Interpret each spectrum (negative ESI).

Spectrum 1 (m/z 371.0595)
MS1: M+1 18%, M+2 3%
**VS, > 50 %** 371.0598 [precursor] 156.9966 [C6H5O3S-]
**S, 20–50 %** 93.0345 [C6H5O-]
**M, 5–20 %** 353.0491 [C19H13O5S- loss of H2O] 277.0177 [C13H9O5S- loss of C6H6O] 79.9570
Assignment: Tentatively 2-[hydroxy-bis(4-hydroxyphenyl)methyl]benzenesulfonic acid, O=S(=O)(O)c1ccccc1C(O)(c1ccc(O)cc1)c1ccc(O)cc1 (C19H16O6S, [M-H]-). Observed at 275 s.
Structure candidates for C19H16O6S [M-H]-, most likely first: 2-[hydroxy-bis(4-hydroxyphenyl)methyl]benzenesulfonic acid, O=S(=O)(O)c1ccccc1C(O)(c1ccc(O)cc1)c1ccc(O)cc1 (0.59); other (0.41)

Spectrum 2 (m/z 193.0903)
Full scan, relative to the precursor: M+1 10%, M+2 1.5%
**VS, > 50 %** 193.0905 [precursor]
**M, 5–20 %** 80.9649 [HO3S- loss of C8H16] 79.9571
**W, ≤ 5 %** 170.2075 123.9457 79.0438
Assignment: Best ion formula, uncertain: C8H17O3S-. Likely class: Organic sulfonic acids and derivatives. Observed at 292 s.
Structure candidates for C8H18O3S [M-H]-, most likely first: octane-1-sulfonic acid, CCCCCCCCS(=O)(=O)O (0.30); other (0.70)

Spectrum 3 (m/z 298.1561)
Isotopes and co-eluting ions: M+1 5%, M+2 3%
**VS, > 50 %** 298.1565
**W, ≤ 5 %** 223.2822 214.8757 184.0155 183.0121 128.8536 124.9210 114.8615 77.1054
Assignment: Ion formula C16H25O3S-; adduct and structure open. The selected precursor is its M+1 isotope peak. Observed at 163 s.

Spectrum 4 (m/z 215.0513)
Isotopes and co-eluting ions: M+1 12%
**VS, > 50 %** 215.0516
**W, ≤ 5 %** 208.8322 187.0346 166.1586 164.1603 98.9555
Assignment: Reads as inorganic or metal-containing ion. A better scan would help confirm this. Observed at 166 s.

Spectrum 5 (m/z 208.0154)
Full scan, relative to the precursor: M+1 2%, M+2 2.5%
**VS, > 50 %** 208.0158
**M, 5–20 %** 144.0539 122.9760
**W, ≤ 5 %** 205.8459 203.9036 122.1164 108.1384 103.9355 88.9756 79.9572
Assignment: Ion formula C10H7O3S-; adduct and structure open. The selected precursor is its M+1 isotope peak. Observed at 272 s.

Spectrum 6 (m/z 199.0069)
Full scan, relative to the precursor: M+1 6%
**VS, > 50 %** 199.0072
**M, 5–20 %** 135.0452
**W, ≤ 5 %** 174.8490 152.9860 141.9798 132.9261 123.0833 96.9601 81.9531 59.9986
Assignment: Reads as inorganic or metal-containing ion. Observed at 196 s.

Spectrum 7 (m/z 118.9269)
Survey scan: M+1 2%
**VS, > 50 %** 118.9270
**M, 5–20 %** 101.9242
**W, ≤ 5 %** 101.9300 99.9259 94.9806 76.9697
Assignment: Reads as inorganic or metal-containing ion. Observed at 335 s.

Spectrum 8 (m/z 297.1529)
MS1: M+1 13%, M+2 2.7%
**VS, > 50 %** 297.1531 [precursor]
**W, ≤ 5 %** 183.0122 [C8H7O3S- loss of C8H18] 96.9601
Assignment: Likely formula C16H26O3S ([M-H]-, ion C16H25O3S-). Likely class: Benzene and substituted derivatives. A better scan would help confirm this. Observed at 160 s.
Structure candidates for C16H26O3S [M-H]-, most likely first: 4-decan-3-ylbenzenesulfonic acid, CCCCCCCC(CC)c1ccc(S(=O)(=O)O)cc1 (0.17); 4-decan-2-ylbenzenesulfonic acid, CCCCCCCCC(C)c1ccc(S(=O)(=O)O)cc1 (0.06); 4-decylbenzenesulfonic acid, CCCCCCCCCCc1ccc(S(=O)(=O)O)cc1 (0.04); 4-decan-5-ylbenzenesulfonic acid, CCCCCC(CCCC)c1ccc(S(=O)(=O)O)cc1 (0.04); C10-LAS, CCCCCCC(CCC)c1ccc(S(=O)(=O)O)cc1 (0.03); other (0.66)

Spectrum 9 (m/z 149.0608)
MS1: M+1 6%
**VS, > 50 %** 149.0609 [precursor] 105.0710 [C8H9- loss of CO2]
Assignment: Likely formula C9H10O2 ([M-H]-, ion C9H9O2-). A better scan would help confirm this. Observed at 314 s.

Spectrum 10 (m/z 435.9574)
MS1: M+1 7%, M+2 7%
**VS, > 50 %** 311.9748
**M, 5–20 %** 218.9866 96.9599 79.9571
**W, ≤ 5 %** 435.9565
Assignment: Reads as inorganic or metal-containing ion. Observed at 134 s.

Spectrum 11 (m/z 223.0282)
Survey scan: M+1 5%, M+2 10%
**VS, > 50 %** 223.0285 [precursor]
**W, ≤ 5 %** 149.0095 [C4H5O6- loss of C3H6S] 74.9904 [C2H3OS- loss of C5H8O5]
Assignment: Best ion formula, uncertain: C7H11O6S-. Observed at 217 s.

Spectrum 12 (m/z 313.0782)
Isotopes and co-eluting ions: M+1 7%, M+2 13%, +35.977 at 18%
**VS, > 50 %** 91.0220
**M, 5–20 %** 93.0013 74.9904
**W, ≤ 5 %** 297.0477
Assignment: Candidate ion formulas, none certain: C11H21O6S2- 0.82. The first would be C11H22O6S2 as [M-H]-. If C11H21O6S2-: fragments: 93.0013 C2H5O2S-, 91.0220 C3H7OS-, 74.9904 C2H3OS-. Observed at 232 s.

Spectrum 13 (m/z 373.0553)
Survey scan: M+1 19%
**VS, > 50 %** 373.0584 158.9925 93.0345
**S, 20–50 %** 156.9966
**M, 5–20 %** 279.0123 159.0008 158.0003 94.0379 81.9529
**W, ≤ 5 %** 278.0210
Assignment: Best ion formula, uncertain: C19H15O6S-. The selected precursor is its M+2 isotope peak. Observed at 279 s.

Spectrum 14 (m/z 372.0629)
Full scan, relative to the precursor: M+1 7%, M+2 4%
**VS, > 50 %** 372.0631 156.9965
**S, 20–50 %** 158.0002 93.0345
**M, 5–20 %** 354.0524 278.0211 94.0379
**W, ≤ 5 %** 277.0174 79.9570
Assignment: Tentatively 2-[hydroxy-bis(4-hydroxyphenyl)methyl]benzenesulfonic acid, O=S(=O)(O)c1ccccc1C(O)(c1ccc(O)cc1)c1ccc(O)cc1 (C19H16O6S, [M-H]-). The selected precursor is its M+1 isotope peak. Observed at 276 s.

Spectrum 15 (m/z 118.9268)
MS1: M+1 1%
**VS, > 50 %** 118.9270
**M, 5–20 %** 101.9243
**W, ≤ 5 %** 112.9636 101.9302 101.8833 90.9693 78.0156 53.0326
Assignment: Reads as inorganic or metal-containing ion. Observed at 184 s.

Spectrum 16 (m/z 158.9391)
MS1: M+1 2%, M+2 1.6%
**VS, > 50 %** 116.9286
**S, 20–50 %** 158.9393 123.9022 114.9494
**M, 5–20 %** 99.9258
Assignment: Reads as inorganic or metal-containing ion. Observed at 180 s.

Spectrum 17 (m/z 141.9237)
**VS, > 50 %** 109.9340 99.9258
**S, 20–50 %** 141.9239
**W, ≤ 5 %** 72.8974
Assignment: Reads as inorganic or metal-containing ion. Observed at 237 s.

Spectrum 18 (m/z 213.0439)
**VS, > 50 %** 213.0442 [precursor]
**S, 20–50 %** 96.9601 [HO4S- loss of C6H12O2]
**M, 5–20 %** 149.0609
**W, ≤ 5 %** 111.9834 107.9419 79.9572
Assignment: Best ion formula, uncertain: C6H13O6S-. Likely class: Organic sulfuric acids and derivatives. The spectrum may be mixed. Observed at 188 s.

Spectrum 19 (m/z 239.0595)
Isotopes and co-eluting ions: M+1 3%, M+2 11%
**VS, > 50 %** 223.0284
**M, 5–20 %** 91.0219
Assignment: Candidate ion formulas, none certain: C8H15O6S- 0.87; C11H12ClN2O2- 0.13. The first would be C8H16O6S as [M-H]-. If C8H15O6S-: assigned ions: 223.0284 C7H11O6S-, 91.0219 C3H7OS-. Observed at 218 s.

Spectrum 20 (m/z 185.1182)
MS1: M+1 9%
**VS, > 50 %** 185.1185 [precursor]
**W, ≤ 5 %** 153.0558 141.1285 [C9H17O- loss of CO2] 141.0922 [C8H13O2- loss of C2H4O] 125.0973 [C8H13O- loss of C2H4O2] 101.0608 [C5H9O2- loss of C5H8O] 97.0659 [C6H9O- loss of C4H8O2] 96.9601 87.0086 [C3H3O3- loss of C7H14] 80.9165
Assignment: Best ion formula, uncertain: C10H17O3-. Observed at 311 s.

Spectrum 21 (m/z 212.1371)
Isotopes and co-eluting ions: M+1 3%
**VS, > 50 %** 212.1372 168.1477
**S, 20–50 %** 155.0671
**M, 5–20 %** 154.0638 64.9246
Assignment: Best ion formula, uncertain: C12H19O3-. The selected precursor is its M+1 isotope peak. Observed at 235 s.

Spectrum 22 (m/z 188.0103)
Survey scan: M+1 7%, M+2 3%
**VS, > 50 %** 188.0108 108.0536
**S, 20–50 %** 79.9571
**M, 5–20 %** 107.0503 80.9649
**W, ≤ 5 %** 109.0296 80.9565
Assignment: Ion formula C7H7O4S-; adduct and structure open. The selected precursor is its M+1 isotope peak. Observed at 133 s.

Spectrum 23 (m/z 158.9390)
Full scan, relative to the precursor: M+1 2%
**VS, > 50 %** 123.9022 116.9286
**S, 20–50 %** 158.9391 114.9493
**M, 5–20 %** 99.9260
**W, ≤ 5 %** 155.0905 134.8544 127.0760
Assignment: Reads as inorganic or metal-containing ion. Observed at 240 s.

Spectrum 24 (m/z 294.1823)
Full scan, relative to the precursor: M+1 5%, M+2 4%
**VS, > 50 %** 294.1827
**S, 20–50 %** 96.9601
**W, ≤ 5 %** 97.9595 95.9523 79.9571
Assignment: Likely formula C14H30O4S ([M-H]-, ion C14H29O4S-). Likely class: Organic sulfuric acids and derivatives. The selected precursor is its M+1 isotope peak. Observed at 139 s.

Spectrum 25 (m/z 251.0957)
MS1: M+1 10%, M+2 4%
**VS, > 50 %** 251.0960 [precursor] 120.9602 [C2HO4S- loss of C8H18O]
**M, 5–20 %** 79.9571 76.9700 [CHO2S- loss of C9H18O3]
**W, ≤ 5 %** 238.0244 96.9601
Assignment: [M-H]- of C10H20O5S; a weak lead is 2-octoxy-2-oxoethanesulfonic acid, CCCCCCCCOC(=O)CS(=O)(=O)O or something close to it. Likely class: Organic sulfonic acids and derivatives. Observed at 161 s.
Structure candidates for C10H20O5S [M-H]-, most likely first: 2-octoxy-2-oxoethanesulfonic acid, CCCCCCCCOC(=O)CS(=O)(=O)O (0.32); 2-(6-methylheptoxy)-2-oxoethanesulfonic acid, CC(C)CCCCCOC(=O)CS(=O)(=O)O (0.06); CCCCC(CC)COC(=O)CS(=O)(=O)O (in silico) (0.05); other (0.57)

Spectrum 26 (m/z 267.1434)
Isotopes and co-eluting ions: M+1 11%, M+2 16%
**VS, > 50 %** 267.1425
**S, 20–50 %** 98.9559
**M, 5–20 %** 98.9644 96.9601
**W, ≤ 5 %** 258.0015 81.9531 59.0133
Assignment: Reads as inorganic or metal-containing ion. Observed at 141 s.

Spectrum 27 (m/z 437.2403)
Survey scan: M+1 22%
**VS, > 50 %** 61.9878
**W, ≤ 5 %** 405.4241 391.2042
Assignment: Candidate ion formulas, none certain: C21H33N4O6- 0.20. Observed at 247 s.

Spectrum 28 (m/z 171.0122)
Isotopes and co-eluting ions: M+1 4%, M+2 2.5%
**VS, > 50 %** 171.0123 [precursor]
**W, ≤ 5 %** 107.0503 [C7H7O- loss of O2S] 79.9570
Assignment: Likely p-Toluenesulfonic acid, Cc1ccc(S(=O)(=O)O)cc1 (C7H8O3S, [M-H]-). Likely class: Benzene and substituted derivatives. Observed at 274 s.
Structure candidates for C7H8O3S [M-H]-, most likely first: p-Toluenesulfonic acid, Cc1ccc(S(=O)(=O)O)cc1 (0.88); 2-Methylbenzenesulfonic acid, Cc1ccccc1S(=O)(=O)O (0.05); other (0.07)

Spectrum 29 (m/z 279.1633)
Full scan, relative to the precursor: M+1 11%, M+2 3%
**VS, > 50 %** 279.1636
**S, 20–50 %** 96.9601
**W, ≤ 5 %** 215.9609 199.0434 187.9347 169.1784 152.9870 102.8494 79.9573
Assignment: Candidate ion formulas, none certain: C13H27O4S- 0.64. The first would be C13H28O4S as [M-H]-. Observed at 138 s.

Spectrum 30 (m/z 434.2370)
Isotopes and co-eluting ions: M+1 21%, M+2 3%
**VS, > 50 %** 434.2373 [precursor]
**M, 5–20 %** 124.0074 [C2H6NO3S-] 79.9571
**W, ≤ 5 %** 326.1429 [C16H24NO4S- loss of C8H12] 258.0803 [C11H16NO4S- loss of C13H20] 206.0493 [C7H12NO4S-] 165.0098 150.9942 106.9808 [C2H3O3S-] 80.9648 [HO3S-]
Assignment: Tentatively the lipid FA 22:6 amide of taurine (C24H37NO4S, [M-H]-). Observed at 282 s.

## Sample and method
Source: Mus musculus
Instrument: Thermo Exactive Plus Orbitrap
Genotype: wild type
Treatment: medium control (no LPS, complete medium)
Material: bone marrow-derived macrophages
Time: 9 h
Method: HILIC, negative mode
This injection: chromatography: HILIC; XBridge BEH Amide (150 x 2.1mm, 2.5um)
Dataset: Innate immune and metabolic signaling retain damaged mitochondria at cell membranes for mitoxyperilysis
